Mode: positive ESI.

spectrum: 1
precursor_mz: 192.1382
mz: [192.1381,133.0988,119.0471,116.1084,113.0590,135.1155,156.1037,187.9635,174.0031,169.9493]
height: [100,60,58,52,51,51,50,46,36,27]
Best ion formula, uncertain: C12H18NO+. Much of the strong signal is not assigned to this ion. Observed at 263 s.

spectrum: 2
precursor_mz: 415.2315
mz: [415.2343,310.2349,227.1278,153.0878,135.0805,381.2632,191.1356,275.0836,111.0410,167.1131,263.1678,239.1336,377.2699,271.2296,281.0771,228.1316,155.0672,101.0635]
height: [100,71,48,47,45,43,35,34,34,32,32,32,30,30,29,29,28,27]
Best ion formula, uncertain: C21H35O8+. This ion alone may not settle the call. Much of the strong signal is not assigned to this ion. Observed at 264 s.

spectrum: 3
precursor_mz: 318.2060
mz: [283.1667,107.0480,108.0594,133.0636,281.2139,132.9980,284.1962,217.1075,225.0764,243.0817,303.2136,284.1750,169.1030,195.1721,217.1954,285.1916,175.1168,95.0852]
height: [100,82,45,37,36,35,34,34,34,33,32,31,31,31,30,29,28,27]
Best ion formula, uncertain: C19H28NO3+. Much of the strong signal is not assigned to this ion. Observed at 267 s.

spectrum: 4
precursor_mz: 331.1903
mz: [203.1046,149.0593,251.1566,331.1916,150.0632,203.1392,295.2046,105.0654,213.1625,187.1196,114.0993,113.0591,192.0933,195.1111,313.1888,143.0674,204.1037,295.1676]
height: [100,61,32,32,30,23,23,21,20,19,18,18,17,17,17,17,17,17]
Best ion formula, uncertain: C20H27O4+. Much of the strong signal is not assigned to this ion. Observed at 269 s.

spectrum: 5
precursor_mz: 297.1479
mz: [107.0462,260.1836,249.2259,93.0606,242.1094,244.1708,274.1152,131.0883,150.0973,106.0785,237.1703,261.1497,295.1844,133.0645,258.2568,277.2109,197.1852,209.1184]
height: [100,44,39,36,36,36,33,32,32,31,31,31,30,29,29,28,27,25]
The ion is C19H21O3+. A better scan would help confirm this. Much of the strong signal is not assigned to this ion. Observed at 273 s.

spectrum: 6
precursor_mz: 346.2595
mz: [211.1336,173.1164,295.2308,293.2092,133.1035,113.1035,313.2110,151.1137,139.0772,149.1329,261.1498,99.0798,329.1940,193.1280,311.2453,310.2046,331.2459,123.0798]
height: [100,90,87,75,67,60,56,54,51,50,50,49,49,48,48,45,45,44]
Best ion formula, uncertain: C18H36NO5+. A better scan would help confirm this. Much of the strong signal is not assigned to this ion. Observed at 276 s.

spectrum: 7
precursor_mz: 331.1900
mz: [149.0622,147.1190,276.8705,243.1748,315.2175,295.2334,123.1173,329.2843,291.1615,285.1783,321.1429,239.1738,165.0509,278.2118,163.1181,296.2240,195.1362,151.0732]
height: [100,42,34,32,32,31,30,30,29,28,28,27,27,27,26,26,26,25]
Best ion formula, uncertain: C20H27O4+. Much of the strong signal is not assigned to this ion. Observed at 285 s.

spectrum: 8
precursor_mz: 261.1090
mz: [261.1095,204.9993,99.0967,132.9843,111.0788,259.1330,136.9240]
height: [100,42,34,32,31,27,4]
Best ion formula, uncertain: C13H18NaO4+. This ion alone may not settle the call. Much of the strong signal is not assigned to this ion. Observed at 290 s.

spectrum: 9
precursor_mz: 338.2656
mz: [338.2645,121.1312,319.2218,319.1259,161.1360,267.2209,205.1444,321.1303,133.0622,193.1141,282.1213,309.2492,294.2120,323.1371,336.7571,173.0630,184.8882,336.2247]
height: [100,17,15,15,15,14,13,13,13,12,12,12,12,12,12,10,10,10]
The ion is C18H37NNaO3+. This ion alone may not settle the call. Observed at 298 s.

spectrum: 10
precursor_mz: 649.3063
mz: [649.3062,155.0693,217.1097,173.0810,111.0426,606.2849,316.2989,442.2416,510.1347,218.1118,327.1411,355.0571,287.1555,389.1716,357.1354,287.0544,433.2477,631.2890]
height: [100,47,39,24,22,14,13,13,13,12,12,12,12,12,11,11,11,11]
Best ion formula, uncertain: C30H49O15+. This ion alone may not settle the call. Observed at 298 s.

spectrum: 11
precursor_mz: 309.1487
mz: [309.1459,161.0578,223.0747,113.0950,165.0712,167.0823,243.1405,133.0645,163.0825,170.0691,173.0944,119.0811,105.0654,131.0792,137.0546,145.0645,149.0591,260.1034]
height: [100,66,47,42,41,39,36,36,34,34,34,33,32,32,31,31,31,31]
Best ion formula, uncertain: C20H21O3+. Much of the strong signal is not assigned to this ion. Observed at 299 s.

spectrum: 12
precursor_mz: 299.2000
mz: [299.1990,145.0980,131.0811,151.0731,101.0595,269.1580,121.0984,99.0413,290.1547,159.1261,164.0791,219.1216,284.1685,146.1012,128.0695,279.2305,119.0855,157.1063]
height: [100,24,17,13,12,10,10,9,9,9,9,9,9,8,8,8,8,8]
Best ion formula, uncertain: C20H27O2+. A better scan would help confirm this. Observed at 305 s.

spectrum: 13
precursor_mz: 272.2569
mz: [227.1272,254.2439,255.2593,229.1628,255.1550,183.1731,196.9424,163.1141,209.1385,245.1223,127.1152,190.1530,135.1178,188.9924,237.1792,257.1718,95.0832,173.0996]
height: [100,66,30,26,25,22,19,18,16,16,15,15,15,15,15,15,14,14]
The ion is C16H34NO2+. A better scan would help confirm this. Much of the strong signal is not assigned to this ion. Observed at 305 s.

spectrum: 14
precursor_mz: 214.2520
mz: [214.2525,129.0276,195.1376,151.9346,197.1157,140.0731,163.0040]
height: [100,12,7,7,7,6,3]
Best ion formula, uncertain: C14H32N+. A better scan would help confirm this. Observed at 308 s.

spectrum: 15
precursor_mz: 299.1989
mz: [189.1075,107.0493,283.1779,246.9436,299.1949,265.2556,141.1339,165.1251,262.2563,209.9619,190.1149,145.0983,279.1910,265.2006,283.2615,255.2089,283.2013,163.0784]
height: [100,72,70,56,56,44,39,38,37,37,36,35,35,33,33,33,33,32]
Mass differences fit HF to 279.1910, CO2 to 255.2089. Formula: undetermined. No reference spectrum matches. Observed at 309 s.

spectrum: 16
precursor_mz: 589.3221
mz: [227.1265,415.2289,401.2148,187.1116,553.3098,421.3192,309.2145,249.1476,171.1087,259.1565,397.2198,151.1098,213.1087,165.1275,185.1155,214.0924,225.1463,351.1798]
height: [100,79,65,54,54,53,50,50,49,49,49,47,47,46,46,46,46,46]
Best ion formula, uncertain: C29H49O12+. This ion alone may not settle the call. Observed at 312 s.

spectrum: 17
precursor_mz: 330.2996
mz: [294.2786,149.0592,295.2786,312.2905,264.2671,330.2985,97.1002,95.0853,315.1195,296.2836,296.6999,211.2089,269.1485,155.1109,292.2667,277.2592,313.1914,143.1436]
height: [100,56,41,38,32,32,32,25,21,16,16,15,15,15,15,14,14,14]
Best ion formula, uncertain: C19H40NO3+. Observed at 316 s.

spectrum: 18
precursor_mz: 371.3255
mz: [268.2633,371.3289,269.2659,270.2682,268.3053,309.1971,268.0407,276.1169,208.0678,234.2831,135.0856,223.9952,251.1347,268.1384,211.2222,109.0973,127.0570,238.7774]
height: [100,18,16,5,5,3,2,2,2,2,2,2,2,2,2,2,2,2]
Best ion formula, uncertain: C21H43N2O3+. A better scan would help confirm this. Observed at 322 s.
Peaks: 371.3289 = C21H43N2O3+ (precursor); 268.2633 = C17H34NO+

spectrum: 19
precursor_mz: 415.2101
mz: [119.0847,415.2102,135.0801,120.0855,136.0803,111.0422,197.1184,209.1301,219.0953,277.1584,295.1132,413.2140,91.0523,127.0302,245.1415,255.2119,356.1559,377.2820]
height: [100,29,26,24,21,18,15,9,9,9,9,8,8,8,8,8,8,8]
C22H32NaO6+; most likely C22H32O6 as [M+Na]+. No structure assigned. Observed at 322 s.
Chance of each structure for C22H32O6 [M+Na]+: 0.37 CC(=O)OCC(=CC(=O)O)CCC1C(C=O)=CC(O)C2C(C)(C)CCCC12C; 0.63 not listed
Peaks: 415.2102 = C22H32NaO6+ (precursor); 295.1132 = C13H20NaO6+; 255.2119 = C19H27+; 197.1184 = C11H17O3+; 135.0801 = C9H11O+; 119.0847 = C9H11+; 111.0422 = C4H8NaO2+

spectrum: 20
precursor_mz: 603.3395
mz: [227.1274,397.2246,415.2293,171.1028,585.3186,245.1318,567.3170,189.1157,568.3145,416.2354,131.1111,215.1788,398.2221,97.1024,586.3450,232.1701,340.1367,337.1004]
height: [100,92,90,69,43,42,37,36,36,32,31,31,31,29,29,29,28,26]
Best ion formula, uncertain: C30H51O12+. A better scan would help confirm this. Much of the strong signal is not assigned to this ion. Observed at 323 s.

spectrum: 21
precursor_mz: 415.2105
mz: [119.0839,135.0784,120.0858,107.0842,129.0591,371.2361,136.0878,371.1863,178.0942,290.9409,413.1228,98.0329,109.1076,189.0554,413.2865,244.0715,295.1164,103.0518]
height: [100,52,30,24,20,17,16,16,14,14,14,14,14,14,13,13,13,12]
C22H32NaO6+; most likely C22H32O6 as [M+Na]+. No structure assigned. Observed at 323 s.
Chance of each structure for C22H32O6 [M+Na]+: 0.43 CC(=O)OCC(=CC(=O)O)CCC1C(C=O)=CC(O)C2C(C)(C)CCCC12C; 0.57 not listed
Peaks: 189.0554 = C11H9O3+; 135.0784 = C7H12NaO+

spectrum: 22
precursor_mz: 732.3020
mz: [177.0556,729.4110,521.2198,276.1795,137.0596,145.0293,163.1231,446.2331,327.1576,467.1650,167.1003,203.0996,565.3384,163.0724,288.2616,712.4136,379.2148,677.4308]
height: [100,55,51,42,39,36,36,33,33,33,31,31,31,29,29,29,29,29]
Best ion formula, uncertain: C40H46NO12+. This ion alone may not settle the call. Observed at 324 s.
Peaks: 446.2331 = C28H32NO4+; 327.1576 = C20H23O4+; 276.1795 = C13H26NO5+; 177.0556 = C10H9O3+; 145.0293 = C9H5O2+; 137.0596 = C8H9O2+

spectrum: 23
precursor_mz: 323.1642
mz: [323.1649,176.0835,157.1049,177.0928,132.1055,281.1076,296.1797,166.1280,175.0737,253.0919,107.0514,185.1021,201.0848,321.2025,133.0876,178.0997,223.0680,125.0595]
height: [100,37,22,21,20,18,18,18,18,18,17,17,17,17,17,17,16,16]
The ion is C21H23O3+. A better scan would help confirm this. Much of the strong signal is not assigned to this ion. Observed at 329 s.

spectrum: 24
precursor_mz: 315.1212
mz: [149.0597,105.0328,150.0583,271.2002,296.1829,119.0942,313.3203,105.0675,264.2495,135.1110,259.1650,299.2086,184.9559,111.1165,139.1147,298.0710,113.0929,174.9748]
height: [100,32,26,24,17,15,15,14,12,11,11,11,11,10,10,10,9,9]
Likely Diethylene glycol dibenzoate, O=C(OCCOCCOC(=O)c1ccccc1)c1ccccc1 (C18H18O5, [M+H]+). Observed at 332 s.

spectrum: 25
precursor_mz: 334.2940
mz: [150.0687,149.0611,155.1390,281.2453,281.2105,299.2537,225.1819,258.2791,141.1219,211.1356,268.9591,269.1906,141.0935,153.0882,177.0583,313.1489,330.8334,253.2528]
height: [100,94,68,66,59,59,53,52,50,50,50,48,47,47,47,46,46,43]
Best ion formula, uncertain: C18H40NO4+. A better scan would help confirm this. Much of the strong signal is not assigned to this ion. Observed at 347 s.

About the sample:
Organism or sample type: Homo sapiens
MS platform: maXis
Material: skin swab, Foot
Time: week 8
Treatment: personal products resumed
Clinical group: healthy
Method: C18 positive ESI, maXis Q-TOF
Data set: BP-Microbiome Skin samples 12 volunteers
